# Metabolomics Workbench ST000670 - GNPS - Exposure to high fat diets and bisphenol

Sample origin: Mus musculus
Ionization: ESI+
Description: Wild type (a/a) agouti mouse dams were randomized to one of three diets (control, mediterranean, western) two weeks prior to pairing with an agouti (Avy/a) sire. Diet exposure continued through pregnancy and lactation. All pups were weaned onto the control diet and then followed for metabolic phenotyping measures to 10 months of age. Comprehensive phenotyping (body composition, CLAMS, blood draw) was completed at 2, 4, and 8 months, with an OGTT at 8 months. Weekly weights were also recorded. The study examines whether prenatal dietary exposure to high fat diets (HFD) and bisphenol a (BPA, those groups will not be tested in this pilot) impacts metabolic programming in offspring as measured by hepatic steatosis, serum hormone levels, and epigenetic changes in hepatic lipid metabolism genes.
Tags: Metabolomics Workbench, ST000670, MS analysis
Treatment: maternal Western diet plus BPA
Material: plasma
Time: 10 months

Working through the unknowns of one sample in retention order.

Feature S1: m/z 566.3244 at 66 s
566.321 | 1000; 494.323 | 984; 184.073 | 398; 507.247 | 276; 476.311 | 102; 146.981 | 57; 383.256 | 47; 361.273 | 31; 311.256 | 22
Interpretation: Precursor loses C3H9N to 507.247. The ion is C28H50NNaO7P+.

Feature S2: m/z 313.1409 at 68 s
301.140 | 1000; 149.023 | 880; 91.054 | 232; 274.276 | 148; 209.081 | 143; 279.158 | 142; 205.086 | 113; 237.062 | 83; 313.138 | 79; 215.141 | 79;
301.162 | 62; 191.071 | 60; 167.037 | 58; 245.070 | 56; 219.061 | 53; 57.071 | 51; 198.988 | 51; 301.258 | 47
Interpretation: The ion is C19H21O4+. This scan alone may not settle the call. (p = 0.93)

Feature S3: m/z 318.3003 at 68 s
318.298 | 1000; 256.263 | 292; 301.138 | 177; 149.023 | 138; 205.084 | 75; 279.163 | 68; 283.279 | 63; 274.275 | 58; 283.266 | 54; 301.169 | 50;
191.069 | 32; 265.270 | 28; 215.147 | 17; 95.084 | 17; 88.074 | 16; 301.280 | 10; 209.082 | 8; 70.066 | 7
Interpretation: Ion formula probably C18H40NO3+.

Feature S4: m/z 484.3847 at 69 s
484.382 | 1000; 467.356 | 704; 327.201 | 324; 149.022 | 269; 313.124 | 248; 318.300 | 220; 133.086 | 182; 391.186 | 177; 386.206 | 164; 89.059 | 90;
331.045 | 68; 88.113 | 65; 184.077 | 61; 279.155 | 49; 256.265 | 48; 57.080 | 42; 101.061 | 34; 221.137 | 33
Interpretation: Precursor loses NH3 to 467.356. Ion formula probably C24H54NO8+. This spectrum alone may not be enough to confirm it. (p = 0.55)

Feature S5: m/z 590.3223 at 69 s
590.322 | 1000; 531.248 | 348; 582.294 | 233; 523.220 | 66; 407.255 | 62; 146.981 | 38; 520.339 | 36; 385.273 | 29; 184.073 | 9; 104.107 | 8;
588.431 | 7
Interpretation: Precursor loses C3H9N to 531.248. Tentatively the lipid LPC 22:6 (C30H50NO7P, [M+Na]+). (p = 0.58)

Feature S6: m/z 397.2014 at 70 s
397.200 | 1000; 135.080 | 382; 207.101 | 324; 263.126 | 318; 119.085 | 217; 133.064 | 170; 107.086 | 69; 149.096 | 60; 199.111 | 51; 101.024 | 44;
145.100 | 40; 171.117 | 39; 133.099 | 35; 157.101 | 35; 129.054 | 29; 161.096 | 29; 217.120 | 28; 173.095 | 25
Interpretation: Ion formula probably C24H29O5+. (p = 0.58).
Ranked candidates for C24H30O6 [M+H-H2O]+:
- Dimethyldibenzylidene sorbitol, Cc1ccc(C2OC3COC(c4ccc(C)c(C)c4)OC3C(C(O)CO)O2)cc1C, p=10%
- Cc1cc(C)cc(C2OC3COC(c4cc(C)cc(C)c4)OC3C(C(O)CO)O2)c1, p=3%
- none of these, p=87%

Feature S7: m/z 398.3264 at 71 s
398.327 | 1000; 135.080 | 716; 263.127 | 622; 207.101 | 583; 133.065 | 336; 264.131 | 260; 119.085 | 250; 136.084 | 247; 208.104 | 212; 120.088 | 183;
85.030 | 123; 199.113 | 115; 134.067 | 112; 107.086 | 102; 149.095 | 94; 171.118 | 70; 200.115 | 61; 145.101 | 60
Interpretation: Ion formula probably C23H44NO4+. (p = 0.57)

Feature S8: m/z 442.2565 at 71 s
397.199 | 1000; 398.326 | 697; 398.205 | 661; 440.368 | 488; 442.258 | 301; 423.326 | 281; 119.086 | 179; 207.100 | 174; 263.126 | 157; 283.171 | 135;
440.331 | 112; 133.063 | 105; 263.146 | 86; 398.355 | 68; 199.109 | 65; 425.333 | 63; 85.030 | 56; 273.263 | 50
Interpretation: Precursor loses C2H7N to 397.199. Low-mass fragments fit 119.086 C9H11+, 85.030 C4H5O2+. No confident formula. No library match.

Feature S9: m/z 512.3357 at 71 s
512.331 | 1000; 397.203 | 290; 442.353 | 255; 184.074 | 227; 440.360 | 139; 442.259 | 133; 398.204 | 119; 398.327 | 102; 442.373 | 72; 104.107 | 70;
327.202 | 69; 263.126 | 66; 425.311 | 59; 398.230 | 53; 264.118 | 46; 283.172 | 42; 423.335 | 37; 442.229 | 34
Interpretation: Ion formula probably C24H51NO8P+. (p = 0.53)

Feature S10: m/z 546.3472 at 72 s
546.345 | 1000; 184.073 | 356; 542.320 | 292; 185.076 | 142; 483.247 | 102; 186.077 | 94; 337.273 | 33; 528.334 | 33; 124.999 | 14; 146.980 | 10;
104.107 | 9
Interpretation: Ion formula probably C28H51NO7P+. What was isolated is the M+2 isotope of that ion.

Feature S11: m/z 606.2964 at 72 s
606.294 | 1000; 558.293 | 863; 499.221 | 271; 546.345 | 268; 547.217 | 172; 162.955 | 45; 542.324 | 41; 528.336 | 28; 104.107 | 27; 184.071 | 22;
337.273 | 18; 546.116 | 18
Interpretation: Ion formula probably C30H50KNO7P+. Another ion of the same compound would help confirm this.

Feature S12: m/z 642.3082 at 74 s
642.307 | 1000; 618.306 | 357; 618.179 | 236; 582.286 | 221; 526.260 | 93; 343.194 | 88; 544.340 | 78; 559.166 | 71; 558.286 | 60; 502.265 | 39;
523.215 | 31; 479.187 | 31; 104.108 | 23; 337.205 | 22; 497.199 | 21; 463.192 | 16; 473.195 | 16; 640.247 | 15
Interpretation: Precursor loses C2H4O2 to 582.286. Low-mass fragments fit 104.108 C5H14NO+. No confident formula. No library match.

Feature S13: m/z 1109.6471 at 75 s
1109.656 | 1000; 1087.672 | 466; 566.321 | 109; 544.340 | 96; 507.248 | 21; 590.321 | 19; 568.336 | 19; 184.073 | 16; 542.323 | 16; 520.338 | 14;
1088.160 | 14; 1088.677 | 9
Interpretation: Ion formula probably C56H100N2NaO14P2+. Another ion of the same compound would help confirm this.

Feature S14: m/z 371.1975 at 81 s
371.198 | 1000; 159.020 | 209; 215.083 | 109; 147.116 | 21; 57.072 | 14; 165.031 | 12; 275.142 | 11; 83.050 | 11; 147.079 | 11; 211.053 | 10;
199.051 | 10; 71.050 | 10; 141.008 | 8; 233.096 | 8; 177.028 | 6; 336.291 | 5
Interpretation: Likely metal adduct ion. (p = 0.51)

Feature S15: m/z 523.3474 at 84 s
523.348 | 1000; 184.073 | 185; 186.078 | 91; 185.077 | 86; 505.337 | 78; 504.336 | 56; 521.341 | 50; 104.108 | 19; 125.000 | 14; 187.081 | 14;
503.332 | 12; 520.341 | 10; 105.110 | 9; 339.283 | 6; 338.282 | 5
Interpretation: Precursor loses H2O to 505.337. Tentatively the lipid LPC 17:2 (C25H48NO7P, [M+NH4]+). This scan alone may not settle the call. (p = 0.61)

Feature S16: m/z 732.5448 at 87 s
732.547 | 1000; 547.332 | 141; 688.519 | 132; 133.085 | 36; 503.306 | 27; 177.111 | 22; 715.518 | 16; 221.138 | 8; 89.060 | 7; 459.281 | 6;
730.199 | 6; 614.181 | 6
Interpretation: Precursor loses NH3 to 715.518. Likely formula C36H74O13 ([M+NH4]+, ion C36H78NO13+). Likely class: Organooxygen compounds. This scan alone may not settle the call. (p = 0.76).
Ranked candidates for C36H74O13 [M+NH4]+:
- CCCCCCCCCCCCOCCOCCOCCOCCOCCOCCOCCOCCOCCOCCOCCOCCO, p=28%
- CCCCCCCCCCC(C)OCCOCCOCCOCCOCCOCCOCCOCCOCCOCCOCCOCCO (in silico), p=3%
- none of these, p=69%

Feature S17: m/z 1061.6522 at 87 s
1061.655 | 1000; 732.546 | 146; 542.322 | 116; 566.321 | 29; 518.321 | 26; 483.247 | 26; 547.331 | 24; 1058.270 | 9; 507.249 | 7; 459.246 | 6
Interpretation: Tentatively the lipid LPC 18:2 (C26H50NO7P, [2M+Na]+). Another ion of the same compound would help confirm this. (p = 0.54)

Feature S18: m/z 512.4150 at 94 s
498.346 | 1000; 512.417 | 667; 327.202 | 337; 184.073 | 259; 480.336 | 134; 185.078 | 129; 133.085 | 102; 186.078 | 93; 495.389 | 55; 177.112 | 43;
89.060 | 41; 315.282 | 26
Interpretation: Likely formula C26H54O8 ([M+NH4]+, ion C26H58NO8+).

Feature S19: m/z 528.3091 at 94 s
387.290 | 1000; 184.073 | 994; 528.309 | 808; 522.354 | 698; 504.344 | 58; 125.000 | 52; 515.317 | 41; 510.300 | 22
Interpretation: Precursor loses C2H8NO4P to 387.290. Ion formula probably C27H47NO7P+. Likely class: Glycerophospholipids. (p = 0.76)

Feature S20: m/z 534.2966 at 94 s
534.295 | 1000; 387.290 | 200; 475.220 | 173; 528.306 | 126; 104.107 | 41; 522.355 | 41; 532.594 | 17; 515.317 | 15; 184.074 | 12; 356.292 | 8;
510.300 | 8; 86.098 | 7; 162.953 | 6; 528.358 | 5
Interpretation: Precursor loses C3H9N to 475.220. Likely formula C24H50NO7P ([M+K]+, ion C24H50KNO7P+). Likely class: Glycerophospholipids. This scan alone may not settle the call. (p = 0.78)

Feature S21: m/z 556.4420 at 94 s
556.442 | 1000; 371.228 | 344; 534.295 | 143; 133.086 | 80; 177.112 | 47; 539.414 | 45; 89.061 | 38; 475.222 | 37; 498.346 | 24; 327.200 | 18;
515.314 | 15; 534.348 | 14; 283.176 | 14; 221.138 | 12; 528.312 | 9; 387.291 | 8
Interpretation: Precursor loses NH3 to 539.414. [M+NH4]+ of C28H58O9; a weak lead is Octaethylene glycol monododecyl ether, CCCCCCCCCCCCOCCOCCOCCOCCOCCOCCOCCOCCO or something close to it. Likely class: Organooxygen compounds. (p = 0.58).
Ranked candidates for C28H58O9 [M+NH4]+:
- Octaethylene glycol monododecyl ether, CCCCCCCCCCCCOCCOCCOCCOCCOCCOCCOCCOCCO, p=58%
- none of these, p=42%

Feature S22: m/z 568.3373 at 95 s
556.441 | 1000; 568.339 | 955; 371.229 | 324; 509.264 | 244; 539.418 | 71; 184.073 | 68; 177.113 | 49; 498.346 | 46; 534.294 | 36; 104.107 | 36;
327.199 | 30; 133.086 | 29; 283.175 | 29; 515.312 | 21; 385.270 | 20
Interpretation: Precursor loses C3H9N to 509.264. Ion formula probably C28H52NNaO7P+.

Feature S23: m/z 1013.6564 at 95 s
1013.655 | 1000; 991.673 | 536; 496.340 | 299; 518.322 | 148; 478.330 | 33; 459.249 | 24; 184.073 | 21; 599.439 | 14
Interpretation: Ion formula probably C48H100N2NaO14P2+.

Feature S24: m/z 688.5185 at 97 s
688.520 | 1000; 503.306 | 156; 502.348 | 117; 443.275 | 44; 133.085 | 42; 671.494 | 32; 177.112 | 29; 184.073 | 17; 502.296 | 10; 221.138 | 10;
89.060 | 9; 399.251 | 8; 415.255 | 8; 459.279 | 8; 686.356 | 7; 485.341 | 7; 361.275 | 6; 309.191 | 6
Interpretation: Precursor loses NH3 to 671.494. Low-mass fragments fit 89.060 C4H9O2+. No confident formula. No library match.

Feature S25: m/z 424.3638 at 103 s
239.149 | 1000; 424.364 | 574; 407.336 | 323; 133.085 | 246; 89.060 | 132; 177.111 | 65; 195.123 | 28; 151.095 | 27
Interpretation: Precursor loses NH3 to 407.336. [M+NH4]+ of C22H46O6; probably Laureth-5, CCCCCCCCCCCCOCCOCCOCCOCCOCCO or a near isomer. Likely class: Organooxygen compounds. (p = 0.78).
Ranked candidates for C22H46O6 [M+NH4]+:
- Laureth-5, CCCCCCCCCCCCOCCOCCOCCOCCOCCO, p=78%
- CCCCCCCCCCC(C)OCCOCCOCCOCCOCCO, p=4%
- none of these, p=18%
